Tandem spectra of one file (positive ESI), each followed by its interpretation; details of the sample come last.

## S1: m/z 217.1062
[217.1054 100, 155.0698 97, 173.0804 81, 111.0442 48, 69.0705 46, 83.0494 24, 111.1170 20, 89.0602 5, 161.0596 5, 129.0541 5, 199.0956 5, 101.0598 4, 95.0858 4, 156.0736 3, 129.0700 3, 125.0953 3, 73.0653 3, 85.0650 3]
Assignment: Ranked ion formulas (unconfirmed): C10H17O5+ (90% of fragment height). The first would be C10H16O5 as [M+H]+. If C10H17O5+: peaks explained: 199.0956 C10H15O4+, 173.0804 C8H13O4+, 155.0698 C8H11O3+, 129.0541 C6H9O3+, 111.1170 C8H15+, 111.0442 C6H7O2+, 101.0598 C5H9O2+, 95.0858 C7H11+, 89.0602 C4H9O2+, 83.0494 C5H7O+, 69.0705 C5H9+. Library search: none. tR 522 s.

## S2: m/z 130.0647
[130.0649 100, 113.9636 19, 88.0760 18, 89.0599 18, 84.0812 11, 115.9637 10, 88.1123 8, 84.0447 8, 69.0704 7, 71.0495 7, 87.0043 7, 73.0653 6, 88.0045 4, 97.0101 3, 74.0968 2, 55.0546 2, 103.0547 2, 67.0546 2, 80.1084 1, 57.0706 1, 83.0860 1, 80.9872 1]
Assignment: Best ion formula, uncertain: C9H8N+. Possibly formed in the source. tR 509 s.

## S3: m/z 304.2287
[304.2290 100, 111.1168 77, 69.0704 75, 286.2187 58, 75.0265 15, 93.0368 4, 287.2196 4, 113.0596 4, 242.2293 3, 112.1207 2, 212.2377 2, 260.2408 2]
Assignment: Neutral losses: H2O to 286.2187. Low-mass fragments fit 111.1168 C8H15+, 69.0704 C5H9+. Ranked ion formulas (unconfirmed): C16H34NO2S+ (81% of fragment height). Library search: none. tR 510 s.

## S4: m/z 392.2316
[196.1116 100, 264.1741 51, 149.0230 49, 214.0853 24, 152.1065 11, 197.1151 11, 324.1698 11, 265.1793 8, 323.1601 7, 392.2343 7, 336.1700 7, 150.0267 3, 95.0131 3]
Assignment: Ion C24H30N3O2+, likely [M+H]+ of C24H29N3O2; structure open. tR 515 s.
Peak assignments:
- 152.1065: C9H14NO+
- 196.1116: C14H14N+
- 214.0853: C13H12NO2+
- 264.1741: C19H22N+
- 324.1698: C19H22N3O2+
- 336.1700: C20H22N3O2+
- 392.2343: C24H30N3O2+ (precursor)

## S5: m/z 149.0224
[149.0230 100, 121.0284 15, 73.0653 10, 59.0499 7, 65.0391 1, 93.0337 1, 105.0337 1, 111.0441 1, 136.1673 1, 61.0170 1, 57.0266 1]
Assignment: The ion is C8H5O3+. Possibly formed in the source. tR 520 s.

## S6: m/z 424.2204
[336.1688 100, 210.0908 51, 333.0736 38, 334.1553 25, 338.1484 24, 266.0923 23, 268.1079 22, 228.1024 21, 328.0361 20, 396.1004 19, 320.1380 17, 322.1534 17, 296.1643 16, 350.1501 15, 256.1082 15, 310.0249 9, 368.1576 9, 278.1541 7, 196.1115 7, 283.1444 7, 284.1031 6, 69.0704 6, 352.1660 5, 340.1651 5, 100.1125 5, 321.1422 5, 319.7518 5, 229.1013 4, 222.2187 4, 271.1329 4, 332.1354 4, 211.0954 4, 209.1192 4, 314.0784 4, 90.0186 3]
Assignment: Ion C24H30N3O4+, likely [M+H]+ of C24H29N3O4; structure open. tR 515 s.
Peak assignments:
- 69.0704: C5H9+
- 100.1125: C6H14N+
- 196.1115: C14H14N+
- 210.0908: C14H12NO+
- 228.1024: C14H14NO2+
- 229.1013: C18H13+
- 256.1082: C14H14N3O2+
- 266.0923: C15H12N3O2+
- 268.1079: C15H14N3O2+
- 271.1329: C17H19O3+
- 278.1541: C19H20NO+
- 283.1444: C17H19N2O2+
- 284.1031: C15H14N3O3+
- 296.1643: C19H22NO2+
- 320.1380: C19H18N3O2+
- 322.1534: C19H20N3O2+
- 334.1553: C20H20N3O2+
- 338.1484: C19H20N3O3+
- 340.1651: C19H22N3O3+
- 350.1501: C20H20N3O3+
- 352.1660: C20H22N3O3+

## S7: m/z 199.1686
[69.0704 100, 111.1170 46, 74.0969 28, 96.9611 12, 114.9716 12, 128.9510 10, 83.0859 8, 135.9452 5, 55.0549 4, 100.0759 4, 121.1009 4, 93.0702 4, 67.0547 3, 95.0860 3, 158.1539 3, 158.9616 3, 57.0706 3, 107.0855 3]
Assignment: Ion C12H23O2+, likely [M+H]+ of C12H22O2; structure open. tR 514 s.
Peak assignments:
- 55.0549: C4H7+
- 69.0704: C5H9+
- 83.0859: C6H11+
- 111.1170: C8H15+
- 121.1009: C9H13+

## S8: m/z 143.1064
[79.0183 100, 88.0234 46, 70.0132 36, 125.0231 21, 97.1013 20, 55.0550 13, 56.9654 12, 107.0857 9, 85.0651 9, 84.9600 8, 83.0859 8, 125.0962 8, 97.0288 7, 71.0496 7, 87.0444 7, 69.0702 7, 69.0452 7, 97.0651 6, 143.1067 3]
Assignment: Ion C8H15O2+, likely [M+H]+ of C8H14O2; structure open. Much of the strong signal is not assigned to this ion. tR 521 s.

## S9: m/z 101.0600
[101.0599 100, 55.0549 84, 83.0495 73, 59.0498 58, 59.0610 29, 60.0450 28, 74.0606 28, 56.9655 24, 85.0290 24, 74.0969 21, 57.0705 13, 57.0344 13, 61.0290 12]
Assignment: Likely 5-valerolactone, O=C1CCCCO1 or a close isomer (C5H8O2, [M+H]+). tR 514 s.
Possible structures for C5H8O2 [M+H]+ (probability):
- 5-valerolactone, O=C1CCCCO1: 0.48
- pent-3-enoic acid, CC=CCC(=O)O: 0.05
- Gamma-Valerolactone, CC1CCC(=O)O1: 0.05
- 3,3-Dimethylacrylic acid, CC(C)=CC(=O)O: 0.05
- other: 0.37
Peak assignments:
- 55.0549: C4H7+
- 57.0344: C3H5O+
- 57.0705: C4H9+
- 59.0498: C3H7O+
- 61.0290: C2H5O2+
- 83.0495: C5H7O+
- 85.0290: C4H5O2+
- 101.0599: C5H9O2+ (precursor)

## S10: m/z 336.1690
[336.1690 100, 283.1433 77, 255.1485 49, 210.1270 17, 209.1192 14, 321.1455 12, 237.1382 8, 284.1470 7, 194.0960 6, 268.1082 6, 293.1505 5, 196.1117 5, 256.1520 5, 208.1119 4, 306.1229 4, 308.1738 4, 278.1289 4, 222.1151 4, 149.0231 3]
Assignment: Best ion formula, uncertain: C20H22N3O2+. Possibly formed in the source. tR 510 s.
Peak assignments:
- 194.0960: C14H12N+
- 196.1117: C14H14N+
- 208.1119: C15H14N+
- 209.1192: C15H15N+•
- 210.1270: C15H16N+
- 237.1382: C16H17N2+
- 255.1485: C16H19N2O+
- 268.1082: C15H14N3O2+
- 278.1289: C17H16N3O+
- 283.1433: C17H19N2O2+
- 306.1229: C18H16N3O2+
- 336.1690: C20H22N3O2+ (precursor)

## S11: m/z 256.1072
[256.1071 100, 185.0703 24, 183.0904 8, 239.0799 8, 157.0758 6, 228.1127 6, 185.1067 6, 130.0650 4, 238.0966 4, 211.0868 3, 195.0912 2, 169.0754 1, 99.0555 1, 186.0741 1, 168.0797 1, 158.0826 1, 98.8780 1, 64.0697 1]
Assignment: Tentatively 3-(1H-indol-3-ylmethylidene)-6-methylpiperazine-2,5-dione, CC1NC(=O)C(=Cc2c[nH]c3ccccc23)NC1=O (C14H13N3O2, [M+H]+). tR 513 s.
Possible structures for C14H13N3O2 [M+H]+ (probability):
- 3-(1H-indol-3-ylmethylidene)-6-methylpiperazine-2,5-dione, CC1NC(=O)C(=Cc2c[nH]c3ccccc23)NC1=O: 0.64
- CC12Cc3c([nH]c4ccccc34)CN1C(=O)NC2=O: 0.04
- other: 0.32
Peak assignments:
- 99.0555: C4H7N2O+
- 130.0650: C9H8N+
- 157.0758: C10H9N2+
- 169.0754: C11H9N2+
- 185.0703: C11H9N2O+
- 185.1067: C12H13N2+
- 195.0912: C13H11N2+
- 211.0868: C13H11N2O+
- 228.1127: C13H14N3O+
- 238.0966: C14H12N3O+
- 256.1071: C14H14N3O2+ (precursor)

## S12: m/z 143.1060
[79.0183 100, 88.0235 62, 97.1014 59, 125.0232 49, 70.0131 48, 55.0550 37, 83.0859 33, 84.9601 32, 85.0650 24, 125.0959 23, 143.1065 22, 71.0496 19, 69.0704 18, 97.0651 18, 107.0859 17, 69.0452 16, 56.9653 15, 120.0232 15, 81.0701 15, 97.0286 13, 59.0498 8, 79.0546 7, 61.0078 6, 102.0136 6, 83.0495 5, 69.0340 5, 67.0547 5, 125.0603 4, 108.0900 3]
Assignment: Ion C8H15O2+, likely [M+H]+ of C8H14O2; structure open. tR 510 s.

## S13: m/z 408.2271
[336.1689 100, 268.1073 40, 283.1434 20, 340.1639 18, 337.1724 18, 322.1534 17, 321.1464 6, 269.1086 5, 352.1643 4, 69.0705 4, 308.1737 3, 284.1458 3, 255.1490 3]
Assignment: Ion C24H30N3O3+, likely [M+H]+ of C24H29N3O3; structure open. tR 523 s.

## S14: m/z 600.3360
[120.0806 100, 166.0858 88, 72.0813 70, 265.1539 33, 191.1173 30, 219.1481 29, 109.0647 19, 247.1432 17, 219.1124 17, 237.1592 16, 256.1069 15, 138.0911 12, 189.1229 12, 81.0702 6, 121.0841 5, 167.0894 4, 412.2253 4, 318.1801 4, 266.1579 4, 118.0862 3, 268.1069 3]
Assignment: Best ion formula, uncertain: C29H47N5NaO7+. Another ion of the same compound would help confirm this. tR 516 s.
Peak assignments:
- 72.0813: C4H10N+
- 81.0702: C6H9+
- 109.0647: C7H9O+
- 120.0806: C8H10N+
- 138.0911: C8H12NO+
- 166.0858: C9H12NO2+
- 189.1229: C8H17N2O3+
- 191.1173: C11H15N2O+
- 219.1124: C12H15N2O2+
- 237.1592: C13H21N2O2+
- 247.1432: C14H19N2O2+
- 265.1539: C14H21N2O3+

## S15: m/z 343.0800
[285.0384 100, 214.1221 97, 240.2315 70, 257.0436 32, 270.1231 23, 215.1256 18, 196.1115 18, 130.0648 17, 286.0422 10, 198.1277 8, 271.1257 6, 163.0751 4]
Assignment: Best ion formula, uncertain: C18H15O7+. A better scan would help confirm this. Much of the strong signal is not assigned to this ion. tR 510 s.

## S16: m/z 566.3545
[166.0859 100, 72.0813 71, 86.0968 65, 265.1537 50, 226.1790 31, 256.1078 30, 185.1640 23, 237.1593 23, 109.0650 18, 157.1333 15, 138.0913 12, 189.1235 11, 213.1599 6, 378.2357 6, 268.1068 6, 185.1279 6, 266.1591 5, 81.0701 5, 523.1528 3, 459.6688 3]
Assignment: Best ion formula, uncertain: C28H48N5O7+. tR 512 s.
Peak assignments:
- 72.0813: C4H10N+
- 81.0701: C6H9+
- 86.0968: C5H12N+
- 109.0650: C7H9O+
- 138.0913: C8H12NO+
- 157.1333: C8H17N2O+
- 166.0859: C9H12NO2+
- 185.1279: C9H17N2O2+
- 185.1640: C10H21N2O+
- 189.1235: C8H17N2O3+
- 213.1599: C11H21N2O2+
- 237.1593: C13H21N2O2+
- 256.1078: C14H14N3O2+
- 265.1537: C14H21N2O3+
- 268.1068: C15H14N3O2+
- 378.2357: C15H32N5O6+

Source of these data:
Listed for the study as a whole: Bacteria, Fungi
MS platform: Q Exactive Plus
Material: building material coupon swab
Setting: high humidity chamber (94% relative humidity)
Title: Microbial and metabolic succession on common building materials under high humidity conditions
Tags: metabolomics, built environment
